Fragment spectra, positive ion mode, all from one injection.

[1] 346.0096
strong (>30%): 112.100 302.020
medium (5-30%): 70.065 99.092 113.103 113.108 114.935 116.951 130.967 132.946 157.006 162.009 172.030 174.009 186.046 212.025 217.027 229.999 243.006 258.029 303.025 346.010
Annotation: Losses from the precursor: CO2 to 302.020. By mass alone: 113.108 C6H13N2+, 99.092 C5H11N2+, 70.065 C4H8N+. Often a marker: 70.065 (proline immonium); isomers are possible. RT = 215 s

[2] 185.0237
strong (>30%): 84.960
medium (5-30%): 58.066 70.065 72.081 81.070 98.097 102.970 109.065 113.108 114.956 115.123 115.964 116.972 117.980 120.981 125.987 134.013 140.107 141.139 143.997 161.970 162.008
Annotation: Likely inorganic or metal-containing ion. A better scan would help confirm this. RT = 216 s

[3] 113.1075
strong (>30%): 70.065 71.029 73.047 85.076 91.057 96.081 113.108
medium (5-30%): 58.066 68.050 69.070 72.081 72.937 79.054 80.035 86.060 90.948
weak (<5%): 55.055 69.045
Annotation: Ion C6H13N2+, likely [M+H]+ of C6H12N2; structure open. RT = 217 s.
Peak assignments: m/z 113.108 precursor; m/z 96.081 C6H10N+ loss of NH3; m/z 85.076 C4H9N2+ loss of C2H4; m/z 72.081 C4H10N+ loss of C2H3N; m/z 70.065 C4H8N+ loss of C2H5N; m/z 69.070 C5H9+ loss of CH4N2; m/z 69.045 C3H5N2+ loss of C3H8; m/z 68.050 C4H6N+ loss of C2H7N; m/z 58.066 C3H8N+ loss of C3H5N

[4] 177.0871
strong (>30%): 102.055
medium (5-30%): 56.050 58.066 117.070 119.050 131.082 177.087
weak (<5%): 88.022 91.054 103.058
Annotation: [M+H]+ of C6H12N2O4, probably Ethylenediaminediacetic acid, O=C(O)CNCCNCC(=O)O. RT = 220 s.
Peak assignments: m/z 177.087 precursor; m/z 131.082 C5H11N2O2+ loss of CH2O2; m/z 102.055 C4H8NO2+ (*CCNCC(=O)O); m/z 58.066 C3H8N+; m/z 56.050 C3H6N+
Ranked candidates for C6H12N2O4 [M+H]+: Ethylenediaminediacetic acid, O=C(O)CNCCNCC(=O)O, p=71%; 2-[2-aminoethyl(carboxymethyl)amino]acetic acid, NCCN(CC(=O)O)CC(=O)O, p=11%; none of these, p=18%

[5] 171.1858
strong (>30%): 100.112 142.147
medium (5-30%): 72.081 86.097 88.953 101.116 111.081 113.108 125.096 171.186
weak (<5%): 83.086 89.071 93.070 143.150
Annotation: Ion C10H23N2+, likely [M+H]+ of C10H22N2; structure open. RT = 221 s.
Peak assignments: m/z 171.186 precursor; m/z 113.108 C6H13N2+ loss of C4H10; m/z 100.112 C6H14N+ loss of C4H9N; m/z 86.097 C5H12N+ loss of C5H11N; m/z 83.086 C6H11+ loss of C4H12N2; m/z 72.081 C4H10N+ loss of C6H13N
Ranked candidates for C10H22N2 [M+H]+: N,N,N',N'-tetraethylethene-1,2-diamine, CCN(C=CN(CC)CC)CC, p=15%; none of these, p=85%

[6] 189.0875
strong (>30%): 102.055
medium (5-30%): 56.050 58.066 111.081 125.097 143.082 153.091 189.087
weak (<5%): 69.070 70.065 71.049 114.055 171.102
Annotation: Ion C7H13N2O4+, likely [M+H]+ of C7H12N2O4; structure open. RT = 224 s.
Peak assignments: m/z 189.087 precursor; m/z 143.082 C6H11N2O2+ loss of CH2O2; m/z 102.055 C4H8NO2+ loss of C3H5NO2; m/z 58.066 C3H8N+; m/z 56.050 C3H6N+

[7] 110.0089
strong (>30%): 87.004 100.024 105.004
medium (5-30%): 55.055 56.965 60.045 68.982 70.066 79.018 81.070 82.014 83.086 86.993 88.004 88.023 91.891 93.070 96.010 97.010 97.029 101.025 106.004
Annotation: Reads as magnesium adduct ion (MgC3H4NO2+). RT = 224 s

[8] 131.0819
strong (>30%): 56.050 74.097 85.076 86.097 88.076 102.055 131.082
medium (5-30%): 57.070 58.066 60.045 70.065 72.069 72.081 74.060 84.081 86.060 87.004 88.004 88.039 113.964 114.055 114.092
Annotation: Ion C5H11N2O2+, likely [M+H]+ of C5H10N2O2; structure open. RT = 224 s.
Peak assignments: m/z 131.082 precursor; m/z 114.055 C5H8NO2+ loss of NH3; m/z 102.055 C4H8NO2+ loss of CH3N; m/z 88.076 C4H10NO+ loss of HNCO; m/z 88.039 C3H6NO2+ loss of C2H5N; m/z 86.060 C4H8NO+ loss of CH3NO; m/z 85.076 C4H9N2+ loss of CH2O2; m/z 74.060 C3H8NO+ loss of C2H3NO; m/z 72.081 C4H10N+ loss of CHNO2; m/z 70.065 C4H8N+ loss of CH3NO2; m/z 60.045 C2H6NO+ loss of C3H5NO; m/z 58.066 C3H8N+ loss of C2H3NO2; m/z 57.070 C4H9+ loss of CH2N2O2; m/z 56.050 C3H6N+ loss of C2H5NO2
Ranked candidates for C5H10N2O2 [M+H]+: 2-imidazolidin-1-ylacetic acid, O=C(O)CN1CCNC1, p=26%; none of these, p=74%

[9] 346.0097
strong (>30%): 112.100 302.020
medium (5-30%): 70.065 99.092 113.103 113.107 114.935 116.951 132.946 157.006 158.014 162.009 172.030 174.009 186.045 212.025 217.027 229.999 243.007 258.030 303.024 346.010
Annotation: Losses from the precursor: CO2 to 302.020. By mass alone: 113.107 C6H13N2+, 99.092 C5H11N2+, 70.065 C4H8N+. Often a marker: 70.065 (proline immonium); isomers are possible. RT = 225 s

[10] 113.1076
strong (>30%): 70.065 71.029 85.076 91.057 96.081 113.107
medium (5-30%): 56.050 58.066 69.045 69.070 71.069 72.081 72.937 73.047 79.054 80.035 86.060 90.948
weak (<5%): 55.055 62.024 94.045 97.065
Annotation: Ion C6H13N2+, likely [M+H]+ of C6H12N2; structure open. RT = 227 s.
Peak assignments: m/z 113.107 precursor; m/z 96.081 C6H10N+ loss of NH3; m/z 85.076 C4H9N2+ loss of C2H4; m/z 72.081 C4H10N+ loss of C2H3N; m/z 70.065 C4H8N+ loss of C2H5N; m/z 69.070 C5H9+ loss of CH4N2; m/z 69.045 C3H5N2+ loss of C3H8; m/z 58.066 C3H8N+ loss of C3H5N; m/z 56.050 C3H6N+ loss of C3H7N; m/z 55.055 C4H7+ loss of C2H6N2

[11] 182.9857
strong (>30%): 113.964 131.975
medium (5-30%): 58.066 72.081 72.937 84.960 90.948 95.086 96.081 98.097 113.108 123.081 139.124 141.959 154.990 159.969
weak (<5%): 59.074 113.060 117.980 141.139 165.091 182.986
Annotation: Likely inorganic or metal-containing ion. RT = 227 s

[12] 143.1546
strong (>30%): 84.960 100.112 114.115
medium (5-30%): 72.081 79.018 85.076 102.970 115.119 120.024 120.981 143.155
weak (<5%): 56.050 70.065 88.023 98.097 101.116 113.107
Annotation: Ion C8H19N2+, likely [M+H]+ of C8H18N2; structure open. RT = 230 s.
Peak assignments: m/z 143.155 precursor; m/z 100.112 C6H14N+ loss of C2H5N; m/z 85.076 C4H9N2+ loss of C4H10; m/z 72.081 C4H10N+ loss of C4H9N

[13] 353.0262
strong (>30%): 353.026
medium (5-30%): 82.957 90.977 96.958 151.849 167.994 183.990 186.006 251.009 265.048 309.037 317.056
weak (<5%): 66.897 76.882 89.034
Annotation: Ion formula probably C16H10NaO8+. A better scan would help confirm this. RT = 231 s

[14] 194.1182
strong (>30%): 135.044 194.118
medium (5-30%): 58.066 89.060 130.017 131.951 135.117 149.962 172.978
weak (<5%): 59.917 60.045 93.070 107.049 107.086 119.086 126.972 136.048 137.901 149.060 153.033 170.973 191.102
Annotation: Ion formula probably C11H16NO2+. RT = 232 s.
Peak assignments: m/z 194.118 precursor; m/z 149.060 C9H9O2+ loss of C2H7N; m/z 135.117 C10H15+ loss of CHNO2; m/z 135.044 C8H7O2+ loss of C3H9N; m/z 119.086 C9H11+ loss of C2H5NO2; m/z 107.086 C8H11+ loss of C3H5NO2; m/z 107.049 C7H7O+ loss of C4H9NO; m/z 93.070 C7H9+; m/z 60.045 C2H6NO+; m/z 58.066 C3H8N+
Ranked candidates: (3-carboxyphenyl)methyl-trimethylazanium, C[N+](C)(C)Cc1cccc(C(=O)O)c1 as [M]+, p=34%; (4-carboxyphenyl)methyl-trimethylazanium, C[N+](C)(C)Cc1ccc(C(=O)O)cc1 as [M]+, p=12%; 1,3-Benzodioxolylbutanamine, CCC(N)Cc1ccc2c(c1)OCO2 as [M+H]+, p=5%; none of these, p=49%

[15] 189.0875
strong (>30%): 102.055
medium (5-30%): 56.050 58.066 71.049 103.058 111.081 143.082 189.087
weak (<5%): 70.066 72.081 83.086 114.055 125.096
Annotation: Tentatively 2-[3-(carboxymethyl)imidazolidin-1-yl]acetic acid, O=C(O)CN1CCN(CC(=O)O)C1 (C7H12N2O4, [M+H]+). Likely class: Carboxylic acids and derivatives. RT = 234 s.
Peak assignments: m/z 189.087 precursor; m/z 143.082 C6H11N2O2+ loss of CH2O2; m/z 114.055 C5H8NO2+ loss of C2H5NO2; m/z 102.055 C4H8NO2+ loss of C3H5NO2; m/z 71.049 C4H7O+; m/z 58.066 C3H8N+; m/z 56.050 C3H6N+
Ranked candidates for C7H12N2O4 [M+H]+: 2-[3-(carboxymethyl)imidazolidin-1-yl]acetic acid, O=C(O)CN1CCN(CC(=O)O)C1, p=61%; none of these, p=39%

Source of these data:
Organism: Rattus norvegicus
Acquired on: Q Exactive
Sex: female
Dataset: Nicotine Feeding Response Metabolomics
Repository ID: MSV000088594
